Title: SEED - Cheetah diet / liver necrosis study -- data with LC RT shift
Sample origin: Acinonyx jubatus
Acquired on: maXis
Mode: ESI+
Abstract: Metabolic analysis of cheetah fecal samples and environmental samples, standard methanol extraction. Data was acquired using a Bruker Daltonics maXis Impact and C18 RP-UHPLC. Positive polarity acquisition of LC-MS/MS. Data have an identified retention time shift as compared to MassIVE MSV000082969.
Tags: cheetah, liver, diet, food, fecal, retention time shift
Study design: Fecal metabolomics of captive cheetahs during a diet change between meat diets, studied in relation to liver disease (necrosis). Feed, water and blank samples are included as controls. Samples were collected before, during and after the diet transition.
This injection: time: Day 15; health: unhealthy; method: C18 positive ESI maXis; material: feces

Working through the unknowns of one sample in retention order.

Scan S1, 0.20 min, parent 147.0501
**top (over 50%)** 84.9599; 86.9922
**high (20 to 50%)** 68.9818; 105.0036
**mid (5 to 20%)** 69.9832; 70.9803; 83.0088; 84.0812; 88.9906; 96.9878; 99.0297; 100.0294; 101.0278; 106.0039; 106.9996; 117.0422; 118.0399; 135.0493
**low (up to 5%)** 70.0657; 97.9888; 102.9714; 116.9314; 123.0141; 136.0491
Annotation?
Precursor loses C3H6 to 105.0036. Formula: undetermined. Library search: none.

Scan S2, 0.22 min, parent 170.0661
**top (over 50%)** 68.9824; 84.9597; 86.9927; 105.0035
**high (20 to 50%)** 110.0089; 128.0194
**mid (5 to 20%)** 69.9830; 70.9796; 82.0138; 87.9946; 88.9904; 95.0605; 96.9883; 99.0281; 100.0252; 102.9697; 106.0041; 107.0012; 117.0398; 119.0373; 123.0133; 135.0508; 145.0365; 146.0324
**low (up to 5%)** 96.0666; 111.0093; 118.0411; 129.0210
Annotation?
Precursor loses C3H6 to 128.0194. Formula: undetermined. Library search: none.

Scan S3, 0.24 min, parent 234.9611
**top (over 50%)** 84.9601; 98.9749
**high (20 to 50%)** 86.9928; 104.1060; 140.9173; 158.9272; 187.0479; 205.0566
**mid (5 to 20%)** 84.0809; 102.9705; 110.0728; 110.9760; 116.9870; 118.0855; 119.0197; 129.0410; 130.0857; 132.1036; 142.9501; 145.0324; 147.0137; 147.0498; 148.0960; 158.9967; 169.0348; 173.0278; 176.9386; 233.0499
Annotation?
Reads as inorganic or metal-containing ion. This scan alone may not settle the call. Confidence 0.78.

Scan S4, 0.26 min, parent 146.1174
**top (over 50%)** 87.0443 [C4H7O2+ loss of C3H9N]
**high (20 to 50%)** 146.1175 [C7H16NO2+ precursor]
**mid (5 to 20%)** 84.0812 [C5H10N+ loss of C2H6O2]; 84.9602; 86.0962 [C5H12N+ loss of C2H4O2]; 144.1026
**low (up to 5%)** 60.0817; 72.0815; 84.0438; 88.0465; 112.0227; 113.0289; 126.0389; 144.0482
Best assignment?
Tentatively Acetylcholine, CC(=O)OCC[N+](C)(C)C (C7H16NO2, [M]+). Confidence 0.57.
Ranked candidates for C7H16NO2 [M]+: 57% Acetylcholine, CC(=O)OCC[N+](C)(C)C; 9% Deoxycarnitine, C[N+](C)(C)CCCC(=O)O; 34% none of these

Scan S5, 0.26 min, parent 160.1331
**top (over 50%)** 101.0600 [C5H9O2+ loss of C3H9N]; 160.1329 [C8H18NO2+ precursor]
**high (20 to 50%)** 83.0488 [C5H7O+ loss of C3H11NO]; 84.9595; 158.1176
**mid (5 to 20%)** 70.0659 [C4H8N+ loss of C4H10O2]; 84.0802 [C5H10N+ loss of C3H8O2]; 86.0969 [C5H12N+ loss of C3H6O2]; 86.9930; 98.0994; 98.9751; 100.0776; 102.0624
**low (up to 5%)** 60.0829; 68.0513; 71.9533; 72.0820; 73.0658; 102.9712; 103.0545; 110.0155; 110.0578; 133.0350; 134.0672; 146.9985
What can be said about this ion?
The ion is C8H18NO2+. This scan alone may not settle the call. Confidence 0.98.

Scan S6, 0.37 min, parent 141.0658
**top (over 50%)** 81.0448 [C4H5N2+ loss of C2H4O2]
**high (20 to 50%)** 95.0608 [C5H7N2+ loss of CH2O2]
**mid (5 to 20%)** 68.0509; 77.0392; 82.0516; 123.0560 [C6H7N2O+ loss of H2O]
**low (up to 5%)** 84.9600; 92.0578; 93.0461; 96.0583; 104.0564; 113.0309
Identity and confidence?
[M+H]+ of C6H8N2O2, probably imidazole propionate, O=C(O)CCc1c[nH]cn1. Likely class: Azoles. Confidence 0.70.
Ranked candidates for C6H8N2O2 [M+H]+: 70% imidazole propionate, O=C(O)CCc1c[nH]cn1; 30% none of these

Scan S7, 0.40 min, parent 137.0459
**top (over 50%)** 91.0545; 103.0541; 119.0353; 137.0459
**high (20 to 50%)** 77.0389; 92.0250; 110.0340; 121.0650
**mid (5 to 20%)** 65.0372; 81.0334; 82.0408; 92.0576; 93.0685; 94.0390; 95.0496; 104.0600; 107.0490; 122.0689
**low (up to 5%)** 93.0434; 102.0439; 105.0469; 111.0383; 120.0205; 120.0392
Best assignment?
[M+H]+ of C5H4N4O, probably Hypoxanthine, Oc1ncnc2nc[nH]c12.

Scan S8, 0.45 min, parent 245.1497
**top (over 50%)** 245.1496 [C11H21N2O4+ precursor]
**mid (5 to 20%)** 70.0657 [C4H8N+]; 100.0758 [C5H10NO+]; 114.0553 [C5H8NO2+]; 140.0696; 158.0813 [C7H12NO3+ loss of C4H9NO]
**low (up to 5%)** 60.0808 [C3H10N+]; 71.0691; 72.0801 [C4H10N+]; 84.0455; 84.0810 [C5H10N+]; 84.9592; 86.0972 [C5H12N+]; 98.0591 [C5H8NO+]; 98.9757; 112.0793; 113.0361; 115.0576; 116.0717; 124.0772; 130.0863 [C6H12NO2+]; 138.0914 [C8H12NO+]; 141.0736; 144.0674 [C9H8N2+•]; 159.0790; 168.0646 [C8H10NO3+ loss of C3H11NO]; 186.0768 [C8H12NO4+ loss of C3H9N]; 215.1385 [C10H19N2O3+ loss of CH2O]
Which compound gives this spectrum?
Likely formula C11H21N2O4 ([M]+, ion C11H21N2O4+). Likely class: Carboxylic acids and derivatives. Confidence 0.92.
Ranked candidates for C11H21N2O4 [M]+: 18% C[N+](C)(C)C(CO)C(=O)N1CCCC1C(=O)O (in silico); 82% none of these

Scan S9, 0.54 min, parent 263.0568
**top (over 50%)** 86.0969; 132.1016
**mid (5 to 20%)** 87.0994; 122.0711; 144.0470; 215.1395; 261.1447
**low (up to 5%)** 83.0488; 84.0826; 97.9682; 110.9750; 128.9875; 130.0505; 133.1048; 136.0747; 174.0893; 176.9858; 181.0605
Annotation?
Formula: undetermined. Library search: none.

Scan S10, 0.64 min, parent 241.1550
**top (over 50%)** 241.1546 [C12H21N2O3+ precursor]
**high (20 to 50%)** 196.0966 [C10H14NO3+ loss of C2H7N]
**mid (5 to 20%)** 84.0810 [C5H10N+]; 128.1064 [C7H14NO+]
**low (up to 5%)** 70.0660 [C4H8N+]; 84.0453 [C4H6NO+]; 84.9612; 98.0963 [C6H12N+]; 116.0710 [C5H10NO2+]; 121.0647 [C8H9O+]; 136.0768; 137.0737; 141.9574; 152.0730; 164.9950; 170.0903; 176.9823; 180.0669
Which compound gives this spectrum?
Ion formula probably C12H21N2O3+. Confidence 0.88.

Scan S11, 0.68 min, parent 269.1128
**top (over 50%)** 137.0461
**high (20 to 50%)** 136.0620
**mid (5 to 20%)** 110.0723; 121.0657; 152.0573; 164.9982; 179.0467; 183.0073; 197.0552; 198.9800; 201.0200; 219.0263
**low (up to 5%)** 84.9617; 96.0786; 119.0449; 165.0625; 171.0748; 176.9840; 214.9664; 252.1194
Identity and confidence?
Ion formula probably C12H17N2O5+. This scan alone may not settle the call.

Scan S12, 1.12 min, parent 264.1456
**top (over 50%)** 120.0806 [C8H10N+]
**mid (5 to 20%)** 84.9587; 100.0763 [C5H10NO+]; 103.0542 [C8H7+]; 121.0830; 122.0714; 144.0464; 152.0576; 166.0853 [C9H12NO2+ loss of C2H10O4]; 200.1294
**low (up to 5%)** 85.0286 [C4H5O2+]; 86.0942; 97.0303; 118.9423; 174.9386; 179.0678
What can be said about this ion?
Likely formula C11H21NO6 ([M+H]+, ion C11H22NO6+). Likely class: Carboxylic acids and derivatives. This scan alone may not settle the call. Confidence 0.80.

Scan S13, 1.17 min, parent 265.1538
**top (over 50%)** 120.0808 [C8H10N+]
**high (20 to 50%)** 166.0863 [C9H12NO2+ loss of C5H9NO]
**mid (5 to 20%)** 100.0759 [C5H10NO+]; 103.0544 [C8H7+]; 121.0841
**low (up to 5%)** 93.0709; 107.0493; 131.0490 [C9H7O+]; 149.0593; 167.0869
Identity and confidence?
Tentatively 2-(5-aminopentanoylamino)-3-phenylpropanoic acid, NCCCCC(=O)NC(Cc1ccccc1)C(=O)O or a related isomer (C14H20N2O3, [M+H]+). Likely class: Carboxylic acids and derivatives. Confidence 0.52.
Ranked candidates for C14H20N2O3 [M+H]+: 24% 2-(5-aminopentanoylamino)-3-phenylpropanoic acid, NCCCCC(=O)NC(Cc1ccccc1)C(=O)O; 11% 2-(4-aminopentanoylamino)-3-phenylpropanoic acid, CC(N)CCC(=O)NC(Cc1ccccc1)C(=O)O; 4% 2-[(4-amino-2-methylbutanoyl)amino]-3-phenylpropanoic acid, CC(CCN)C(=O)NC(Cc1ccccc1)C(=O)O; 61% none of these

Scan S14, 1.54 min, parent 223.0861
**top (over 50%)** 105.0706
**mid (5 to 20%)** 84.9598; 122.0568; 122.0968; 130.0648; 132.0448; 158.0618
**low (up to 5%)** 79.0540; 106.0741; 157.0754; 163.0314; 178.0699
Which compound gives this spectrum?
Ion formula probably C14H11N2O+.

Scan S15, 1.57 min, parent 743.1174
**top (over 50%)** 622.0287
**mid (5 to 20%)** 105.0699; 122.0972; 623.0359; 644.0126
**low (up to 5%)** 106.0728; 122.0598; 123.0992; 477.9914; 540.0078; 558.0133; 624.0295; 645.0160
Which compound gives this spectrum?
By mass alone: 122.0972 C8H12N+, 105.0699 C8H9+. Formula: undetermined. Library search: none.
